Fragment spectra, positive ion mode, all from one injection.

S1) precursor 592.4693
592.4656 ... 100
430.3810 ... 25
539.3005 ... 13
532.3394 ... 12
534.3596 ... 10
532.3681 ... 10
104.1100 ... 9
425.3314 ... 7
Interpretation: Ion formula probably C32H67NO6P+. Retention 301 s.

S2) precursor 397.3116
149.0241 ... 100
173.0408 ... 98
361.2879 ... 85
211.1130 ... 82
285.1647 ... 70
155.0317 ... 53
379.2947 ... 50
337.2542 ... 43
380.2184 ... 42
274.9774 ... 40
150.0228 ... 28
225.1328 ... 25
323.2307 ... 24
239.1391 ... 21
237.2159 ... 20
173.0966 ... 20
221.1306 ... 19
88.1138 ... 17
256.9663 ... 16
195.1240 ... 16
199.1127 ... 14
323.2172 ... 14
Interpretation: No formula scored well. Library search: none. Retention 214 s.

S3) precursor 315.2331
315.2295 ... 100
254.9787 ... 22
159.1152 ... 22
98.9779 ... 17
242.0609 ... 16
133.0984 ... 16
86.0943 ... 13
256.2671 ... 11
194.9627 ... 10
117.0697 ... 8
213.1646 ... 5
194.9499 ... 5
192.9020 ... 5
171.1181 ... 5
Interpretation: Ion formula probably C21H31O2+. This ion alone may not settle the call. Retention 183 s.

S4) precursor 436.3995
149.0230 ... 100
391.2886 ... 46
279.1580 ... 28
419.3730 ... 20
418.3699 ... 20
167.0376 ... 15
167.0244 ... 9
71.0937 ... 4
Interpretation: C24H54NO5+; most likely C24H50O5 as [M+NH4]+. No structure assigned. Retention 224 s.

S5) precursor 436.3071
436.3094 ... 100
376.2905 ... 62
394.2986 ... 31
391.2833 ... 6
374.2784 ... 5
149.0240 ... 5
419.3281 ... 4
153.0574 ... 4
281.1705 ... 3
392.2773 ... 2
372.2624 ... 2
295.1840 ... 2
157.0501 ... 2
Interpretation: Losses from the precursor: C2H2O to 394.2986. Formula candidates: C22H46NO5S+ 0.22. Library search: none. Retention 275 s.

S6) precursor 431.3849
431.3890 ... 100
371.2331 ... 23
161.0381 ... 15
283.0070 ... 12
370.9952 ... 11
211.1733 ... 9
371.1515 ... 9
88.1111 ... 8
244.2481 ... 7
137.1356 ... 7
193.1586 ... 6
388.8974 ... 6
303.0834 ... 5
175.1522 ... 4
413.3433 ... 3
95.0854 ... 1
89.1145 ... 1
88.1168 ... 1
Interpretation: Low-mass fragments fit 95.0854 C7H11+, 88.1111 C5H14N+. No formula scored well. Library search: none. Retention 204 s.

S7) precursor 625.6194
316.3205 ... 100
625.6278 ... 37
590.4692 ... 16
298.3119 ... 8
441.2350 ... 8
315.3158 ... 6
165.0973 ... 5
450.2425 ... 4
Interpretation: Formula candidates: C39H81N2O3+ 0.25. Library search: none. Retention 219 s.

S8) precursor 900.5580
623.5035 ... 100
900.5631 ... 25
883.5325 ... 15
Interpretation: C47H83NO13P+; most likely C47H79O13P as [M+NH4]+. No structure assigned. Retention 312 s.
Fragment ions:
- 900.5631 C47H83NO13P+ (precursor)
- 883.5325 C47H80O13P+ (loss of NH3)

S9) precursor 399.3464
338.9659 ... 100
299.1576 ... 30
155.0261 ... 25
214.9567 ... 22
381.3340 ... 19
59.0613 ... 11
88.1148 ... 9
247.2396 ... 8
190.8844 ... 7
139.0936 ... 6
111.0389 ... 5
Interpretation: C24H47O4+; most likely C24H46O4 as [M+H]+. No structure assigned. Retention 237 s.

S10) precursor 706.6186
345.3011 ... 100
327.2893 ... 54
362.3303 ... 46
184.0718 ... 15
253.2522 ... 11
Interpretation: Tentatively the lipid MG 17:0 (C20H40O4, [2M+NH4]+). This ion alone may not settle the call. Retention 196 s.
Fragment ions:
- 345.3011 C20H41O4+
- 327.2893 C20H39O3+
- 253.2522 C17H33O+
- 184.0718 C9H12O4+•

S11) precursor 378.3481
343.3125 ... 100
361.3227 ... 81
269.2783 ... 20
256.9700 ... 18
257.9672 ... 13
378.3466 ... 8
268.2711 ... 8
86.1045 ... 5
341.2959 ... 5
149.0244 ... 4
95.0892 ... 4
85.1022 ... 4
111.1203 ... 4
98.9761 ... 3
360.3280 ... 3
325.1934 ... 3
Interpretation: Losses from the precursor: NH3 to 361.3227, H2O + NH3 to 343.3125. Formula candidates: C23H44N3O+ 0.91. If right, neutral C23H43N3O, [M+H]+. Under C23H44N3O+: fragments: 361.3227 C23H41N2O+, 343.3125 C23H39N2+. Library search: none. Retention 223 s.

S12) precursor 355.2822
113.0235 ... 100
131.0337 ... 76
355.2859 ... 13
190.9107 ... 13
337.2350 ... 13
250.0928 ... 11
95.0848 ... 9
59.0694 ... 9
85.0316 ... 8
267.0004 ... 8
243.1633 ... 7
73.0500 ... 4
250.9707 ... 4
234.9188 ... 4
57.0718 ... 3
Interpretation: Ion formula probably C21H39O4+. The call may need more than this one scan. Retention 236 s.
Fragment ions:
- 355.2859 C21H39O4+ (precursor)
- 131.0337 C5H7O4+
- 113.0235 C5H5O3+
- 95.0848 C7H11+

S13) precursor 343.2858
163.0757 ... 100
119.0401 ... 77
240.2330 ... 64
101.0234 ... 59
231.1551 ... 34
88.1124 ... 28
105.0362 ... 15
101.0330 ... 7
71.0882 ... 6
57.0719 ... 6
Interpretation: Low-mass fragments fit 101.0234 C4H5O3+, 88.1124 C5H14N+. No formula scored well. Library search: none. Retention 221 s.

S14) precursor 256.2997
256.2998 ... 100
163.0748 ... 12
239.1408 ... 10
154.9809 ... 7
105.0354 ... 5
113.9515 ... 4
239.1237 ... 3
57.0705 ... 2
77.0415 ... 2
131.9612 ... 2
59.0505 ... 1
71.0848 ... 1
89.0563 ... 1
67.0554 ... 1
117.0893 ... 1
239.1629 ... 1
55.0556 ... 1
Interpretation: Ion formula probably C17H38N+. The call may need more than this one scan. Retention 190 s.

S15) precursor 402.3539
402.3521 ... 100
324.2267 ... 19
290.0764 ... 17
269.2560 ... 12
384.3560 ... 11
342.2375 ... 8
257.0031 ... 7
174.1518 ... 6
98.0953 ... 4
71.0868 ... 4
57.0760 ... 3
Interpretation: Low-mass fragments fit 98.0953 C6H12N+, 71.0868 C5H11+. No formula scored well. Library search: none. Retention 188 s.

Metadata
Organism or sample type: Homo sapiens
Clinical group: metabolic syndrome
Material: plasma
Time: visit 1
Title: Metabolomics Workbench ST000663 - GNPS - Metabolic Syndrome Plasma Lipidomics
